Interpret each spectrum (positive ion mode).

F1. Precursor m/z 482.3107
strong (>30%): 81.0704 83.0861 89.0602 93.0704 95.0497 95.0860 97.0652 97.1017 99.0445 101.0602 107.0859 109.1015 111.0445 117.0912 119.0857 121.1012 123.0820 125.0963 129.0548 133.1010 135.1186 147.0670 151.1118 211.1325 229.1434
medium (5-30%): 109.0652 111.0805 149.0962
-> Ion formula probably C26H44NO7+. Confidence 0.79. tR 5.0 min.
Fragment ions: 81.0704 = C6H9+ | 83.0861 = C6H11+ | 93.0704 = C7H9+ | 95.0497 = C6H7O+ | 95.0860 = C7H11+ | 97.0652 = C6H9O+ | 97.1017 = C7H13+ | 99.0445 = C5H7O2+ | 101.0602 = C5H9O2+ | 107.0859 = C8H11+ | 109.0652 = C7H9O+ | 109.1015 = C8H13+ | 111.0445 = C6H7O2+ | 111.0805 = C7H11O+ | 117.0912 = C6H13O2+ | 119.0857 = C9H11+ | 121.1012 = C9H13+ | 129.0548 = C6H9O3+ | 149.0962 = C10H13O+ | 151.1118 = C10H15O+ | 211.1325 = C12H19O3+ | 229.1434 = C12H21O4+

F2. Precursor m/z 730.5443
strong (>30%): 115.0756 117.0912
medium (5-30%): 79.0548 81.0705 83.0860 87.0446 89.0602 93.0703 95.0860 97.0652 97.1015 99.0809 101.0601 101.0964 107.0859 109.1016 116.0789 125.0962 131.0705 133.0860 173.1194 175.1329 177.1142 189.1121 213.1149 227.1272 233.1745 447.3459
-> By mass alone: 131.0705 C6H11O3+, 117.0912 C6H13O2+, 115.0756 C6H11O2+, 109.1016 C8H13+, 107.0859 C8H11+, 101.0964 C6H13O+, 101.0601 C5H9O2+, 99.0809 C6H11O+, 97.1015 C7H13+, 97.0652 C6H9O+, 95.0860 C7H11+, 93.0703 C7H9+, 89.0602 C4H9O2+, 87.0446 C4H7O2+, 83.0860 C6H11+, 81.0705 C6H9+, 79.0548 C6H7+. Candidate ion formulas, none certain: C40H76NO10+ 0.50. tR 5.1 min.

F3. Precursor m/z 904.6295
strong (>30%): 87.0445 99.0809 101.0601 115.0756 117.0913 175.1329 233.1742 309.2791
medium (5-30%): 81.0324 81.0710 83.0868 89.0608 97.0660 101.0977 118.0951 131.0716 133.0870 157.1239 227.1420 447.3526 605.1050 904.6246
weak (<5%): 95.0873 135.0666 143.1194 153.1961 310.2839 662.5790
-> By mass alone: 117.0913 C6H13O2+, 115.0756 C6H11O2+, 101.0601 C5H9O2+, 99.0809 C6H11O+, 87.0445 C4H7O2+. tR 7.2 min.

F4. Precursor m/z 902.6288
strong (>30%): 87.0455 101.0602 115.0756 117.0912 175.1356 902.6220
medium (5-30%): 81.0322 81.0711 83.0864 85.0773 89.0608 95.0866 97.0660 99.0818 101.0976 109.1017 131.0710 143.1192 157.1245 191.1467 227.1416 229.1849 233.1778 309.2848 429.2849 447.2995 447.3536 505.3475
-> By mass alone: 131.0710 C6H11O3+, 117.0912 C6H13O2+, 115.0756 C6H11O2+, 109.1017 C8H13+, 101.0602 C5H9O2+. tR 7.4 min.

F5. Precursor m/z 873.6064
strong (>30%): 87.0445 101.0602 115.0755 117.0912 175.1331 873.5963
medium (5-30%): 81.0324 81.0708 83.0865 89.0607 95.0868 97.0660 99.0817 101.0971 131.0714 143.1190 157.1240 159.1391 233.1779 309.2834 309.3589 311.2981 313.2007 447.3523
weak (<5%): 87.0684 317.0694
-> By mass alone: 117.0912 C6H13O2+, 115.0755 C6H11O2+, 101.0602 C5H9O2+, 87.0445 C4H7O2+. tR 7.6 min.

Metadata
Listed for the study as a whole: Homo sapiens, environmental samples
MS platform: Orbitrap (Q-Exactive)
Study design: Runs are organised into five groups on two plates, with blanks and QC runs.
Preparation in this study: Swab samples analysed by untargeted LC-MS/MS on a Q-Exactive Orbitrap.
Run details: material: swab
Repository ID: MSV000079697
